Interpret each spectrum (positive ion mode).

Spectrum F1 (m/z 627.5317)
91.0542 24 C7H7+
95.0854 46 C7H11+
97.1010 16 C7H13+
105.0698 21 C8H9+
109.1010 28 C8H13+
119.0854 31 C9H11+
133.1010 23 C10H13+
203.1791 20 C15H23+
341.3042 100 C21H41O3+
627.5336 34 C41H71O4+ precursor
Interpretation: Ion formula probably C41H71O4+. Retention time: 2928 s.

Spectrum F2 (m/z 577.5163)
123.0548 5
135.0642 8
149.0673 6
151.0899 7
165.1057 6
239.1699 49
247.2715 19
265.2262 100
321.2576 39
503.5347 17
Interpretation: Ion formula C37H69O4+; adduct and structure open. This scan alone may not settle the call. Retention time: 2931 s.

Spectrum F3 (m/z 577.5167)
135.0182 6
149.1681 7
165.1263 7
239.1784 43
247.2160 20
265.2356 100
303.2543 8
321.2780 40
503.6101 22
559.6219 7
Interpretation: Ion formula probably C37H69O4+. Retention time: 2870 s.

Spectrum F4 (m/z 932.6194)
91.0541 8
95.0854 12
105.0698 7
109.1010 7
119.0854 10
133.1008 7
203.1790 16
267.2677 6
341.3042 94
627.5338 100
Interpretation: Small ions: 133.1008 C10H13+, 119.0854 C9H11+, 109.1010 C8H13+, 105.0698 C8H9+, 95.0854 C7H11+, 91.0541 C7H7+. Retention time: 2939 s.

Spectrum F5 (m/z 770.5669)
91.0541 24 C7H7+
93.0698 15 C7H9+
95.0855 33 C7H11+
105.0697 19 C8H9+
109.1008 19 C8H13+
119.0853 20 C9H11+
133.1010 15 C10H13+
183.0412 36 C5H12O5P+
313.2730 100 C19H37O3+
599.5034 20 C39H67O4+
Interpretation: Ion formula probably C43H81NO8P+. Retention time: 2886 s.

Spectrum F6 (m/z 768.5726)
95.0853 6 C7H11+
97.1013 3
109.1008 4 C8H13+
123.1162 2
184.0729 25 C5H15NO4P+
239.2361 9 C16H31O+
313.2731 17 C19H37O3+
551.5026 100 C35H67O4+
768.5732 4 C40H83NO10P+ precursor
Interpretation: Ion formula probably C40H83NO10P+. This scan alone may not settle the call. Retention time: 2885 s.

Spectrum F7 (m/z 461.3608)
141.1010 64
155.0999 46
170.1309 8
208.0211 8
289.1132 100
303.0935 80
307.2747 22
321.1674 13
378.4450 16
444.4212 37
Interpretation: Ion formula C29H49O4+; adduct and structure open. This scan alone may not settle the call. Some main peaks are unassigned, so the spectrum may be mixed. Retention time: 2888 s.

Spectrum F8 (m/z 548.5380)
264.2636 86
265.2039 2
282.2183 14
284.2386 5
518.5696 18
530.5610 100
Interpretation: Ion formula C36H70NO2+; adduct and structure open. This scan alone may not settle the call. Some main peaks are unassigned, so the spectrum may be mixed. Retention time: 2861 s.

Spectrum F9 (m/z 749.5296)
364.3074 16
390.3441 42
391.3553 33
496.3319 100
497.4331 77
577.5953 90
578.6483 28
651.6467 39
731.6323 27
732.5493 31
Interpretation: Ion formula probably C40H78O10P+. This scan alone may not settle the call. Retention time: 2905 s.

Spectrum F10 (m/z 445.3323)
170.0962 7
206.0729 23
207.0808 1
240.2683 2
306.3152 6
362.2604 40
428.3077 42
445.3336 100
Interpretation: Tentative formulas, best first: C28H46ClN2+ (100% of fragment height). If right, neutral C28H45ClN2, [M+H]+. Under C28H46ClN2+: assigned ions: 428.3077 C28H43ClN+, 362.2604 C23H37ClN+, 306.3152 C21H40N+, 240.2683 C16H34N+, 206.0729 C12H13ClN+, 170.0962 C12H12N+. Mass differences fit NH3 to 428.3077. Retention time: 2879 s.

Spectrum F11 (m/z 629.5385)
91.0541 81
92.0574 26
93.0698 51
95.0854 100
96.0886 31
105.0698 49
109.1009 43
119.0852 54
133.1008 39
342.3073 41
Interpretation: Small ions: 133.1008 C10H13+, 119.0852 C9H11+, 109.1009 C8H13+, 105.0698 C8H9+, 95.0854 C7H11+, 93.0698 C7H9+, 91.0541 C7H7+. Possible markers: 91.0541 (benzyl or tropylium). Retention time: 2936 s.

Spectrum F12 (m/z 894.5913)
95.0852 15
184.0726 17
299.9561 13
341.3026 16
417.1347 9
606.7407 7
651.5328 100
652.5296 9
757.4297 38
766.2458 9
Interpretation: Small ions: 95.0852 C7H11+. Retention time: 2945 s.

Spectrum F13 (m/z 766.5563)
91.0541 10 C7H7+
95.0850 10 C7H11+
117.0698 8 C9H9+
131.0853 8 C10H11+
184.0728 100 C5H15NO4P+
185.0769 13
267.2073 7 C13H32O3P+
341.3036 39 C21H41O3+
625.5173 20 C34H74O7P+
651.5007 11
Interpretation: Ion formula probably C40H81NO10P+. This scan alone may not settle the call. Retention time: 2926 s.

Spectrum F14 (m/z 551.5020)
95.0855 85 C7H11+
97.1011 25 C7H13+
109.1011 56 C8H13+
123.1166 32 C9H15+
239.2365 30 C16H31O+
270.2426 26
271.2455 23
350.3050 19
351.3083 32
551.5019 100 C35H67O4+ precursor
Interpretation: Ion formula C35H67O4+; adduct and structure open. Class: Glycerolipids. Retention time: 2900 s.

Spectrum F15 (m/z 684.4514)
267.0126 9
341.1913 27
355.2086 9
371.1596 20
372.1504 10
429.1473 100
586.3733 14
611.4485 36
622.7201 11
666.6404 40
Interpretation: Likely siloxane background ion. This scan alone may not settle the call. Retention time: 2921 s.

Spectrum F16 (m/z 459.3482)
170.0961 17 C12H12N+
171.1042 3
206.0728 57 C12H13ClN+
207.0804 3
254.2837 6 C17H36N+
320.3305 16 C22H42N+
376.2758 100 C24H39ClN+ (loss of C5H9N)
442.3229 93 C29H45ClN+ (loss of NH3)
459.3492 65 C29H48ClN2+ precursor
Interpretation: Ion formula probably C29H48ClN2+. Retention time: 2875 s.

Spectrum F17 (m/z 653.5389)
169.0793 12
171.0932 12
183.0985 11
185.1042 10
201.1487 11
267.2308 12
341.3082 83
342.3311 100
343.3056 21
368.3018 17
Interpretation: Ion formula probably C43H71O4+. What was isolated is the M+2 isotope of that ion. Retention time: 2911 s.

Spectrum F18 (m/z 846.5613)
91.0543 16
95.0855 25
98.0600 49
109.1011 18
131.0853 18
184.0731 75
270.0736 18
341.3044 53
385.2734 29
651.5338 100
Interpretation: Small ions: 131.0853 C10H11+, 109.1011 C8H13+, 98.0600 C5H8NO+, 95.0855 C7H11+, 91.0543 C7H7+. Possible markers: 91.0543 (benzyl or tropylium). Retention time: 2906 s.

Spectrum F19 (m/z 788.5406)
93.0703 4
95.0854 5 C7H11+
111.0438 5 C6H7O2+
184.0730 100 C5H15NO4P+
292.2993 10 C20H38N+
310.3099 4 C20H40NO+
311.2347 3
339.2889 5 C21H39O3+
399.2525 9 C25H35O4+
603.5330 17 C39H71O4+
Interpretation: Likely formula C42H78NO10P ([M+H]+, ion C42H79NO10P+). Class: Glycerophospholipids. Retention time: 2927 s.

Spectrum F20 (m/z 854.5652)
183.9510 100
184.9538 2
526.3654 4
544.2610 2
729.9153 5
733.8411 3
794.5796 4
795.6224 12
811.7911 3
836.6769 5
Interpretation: Ion formula probably C50H81NO8P+. This scan alone may not settle the call. Retention time: 2859 s.

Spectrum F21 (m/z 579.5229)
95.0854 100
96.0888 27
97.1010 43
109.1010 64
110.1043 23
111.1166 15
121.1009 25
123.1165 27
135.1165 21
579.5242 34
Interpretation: Small ions: 135.1165 C10H15+, 123.1165 C9H15+, 121.1009 C9H13+, 111.1166 C8H15+, 109.1010 C8H13+, 97.1010 C7H13+, 95.0854 C7H11+. Retention time: 2904 s.

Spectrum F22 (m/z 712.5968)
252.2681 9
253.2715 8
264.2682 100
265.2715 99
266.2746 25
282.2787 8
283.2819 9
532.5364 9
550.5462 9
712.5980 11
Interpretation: Ion formula probably C42H80NO7+. What was isolated is the M+2 isotope of that ion. Retention time: 2865 s.

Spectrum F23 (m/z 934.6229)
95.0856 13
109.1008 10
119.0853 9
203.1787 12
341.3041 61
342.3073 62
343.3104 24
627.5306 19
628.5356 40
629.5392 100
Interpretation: Small ions: 119.0853 C9H11+, 109.1008 C8H13+, 95.0856 C7H11+. Retention time: 2950 s.

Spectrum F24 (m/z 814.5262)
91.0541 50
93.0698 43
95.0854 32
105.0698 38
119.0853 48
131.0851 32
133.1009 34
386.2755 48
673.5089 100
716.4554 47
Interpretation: Ion formula C47H75NO8P+; adduct and structure open. Class: Glycerophospholipids. What was isolated is the M+2 isotope of that ion. Retention time: 2923 s.

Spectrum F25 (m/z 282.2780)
95.0854 10 C7H11+
97.1011 17 C7H13+
111.1167 11 C8H15+
114.0912 12 C6H12NO+
128.1067 10 C7H14NO+
135.1165 13 C10H15+
149.1322 12 C11H17+
247.2415 38 C18H31+ (loss of H2O + NH3)
265.2520 33 C18H33O+ (loss of NH3)
282.2786 100 C18H36NO+ precursor
Interpretation: A weak lead: FA 18:1 amide, C18H35NO, [M+H]+. Retention time: 2869 s.

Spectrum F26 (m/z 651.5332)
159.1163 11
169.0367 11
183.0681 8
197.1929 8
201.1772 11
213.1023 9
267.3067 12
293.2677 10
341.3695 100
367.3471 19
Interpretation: Ion formula C43H71O4+; adduct and structure open. This scan alone may not settle the call. Some main peaks are unassigned, so the spectrum may be mixed. Retention time: 2939 s.

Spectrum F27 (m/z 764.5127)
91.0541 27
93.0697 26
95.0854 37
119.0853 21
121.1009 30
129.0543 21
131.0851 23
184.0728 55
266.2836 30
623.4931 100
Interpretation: Mass differences fit C2H8NO4P to 623.4931. Small ions: 131.0851 C10H11+, 129.0543 C6H9O3+, 121.1009 C9H13+, 119.0853 C9H11+, 95.0854 C7H11+, 93.0697 C7H9+, 91.0541 C7H7+. Possible markers: 91.0541 (benzyl or tropylium). Retention time: 2881 s.

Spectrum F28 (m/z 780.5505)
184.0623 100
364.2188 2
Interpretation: Ion formula probably C44H79NO8P+. This scan alone may not settle the call. Some main peaks are unassigned, so the spectrum may be mixed. Retention time: 2948 s.

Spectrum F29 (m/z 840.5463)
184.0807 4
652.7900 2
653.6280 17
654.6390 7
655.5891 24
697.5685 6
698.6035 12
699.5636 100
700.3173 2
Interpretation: Ion formula probably C49H79NO8P+. This scan alone may not settle the call. Retention time: 2957 s.

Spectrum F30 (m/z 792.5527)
184.0847 100
352.2749 6
410.2963 6
530.5899 5
554.6360 4
576.7997 9
709.8387 4
710.8641 8
712.7131 42
774.5430 7 C45H77NO7P+ (loss of H2O)
Interpretation: Ion formula probably C45H79NO8P+. This scan alone may not settle the call. Retention time: 2867 s.

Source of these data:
Organism: Mus musculus
Instrument: LTQ Orbitrap Velos
Preparation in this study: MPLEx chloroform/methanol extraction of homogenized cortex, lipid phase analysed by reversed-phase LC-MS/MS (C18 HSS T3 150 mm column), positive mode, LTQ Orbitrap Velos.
Extract: MPLEx chloroform/methanol, lipid phase
Method: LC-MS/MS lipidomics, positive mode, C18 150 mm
Material: brain cortex
Strain: C57BL/6J
Time: 2 days
Treatment: wild-type West Nile virus
Project: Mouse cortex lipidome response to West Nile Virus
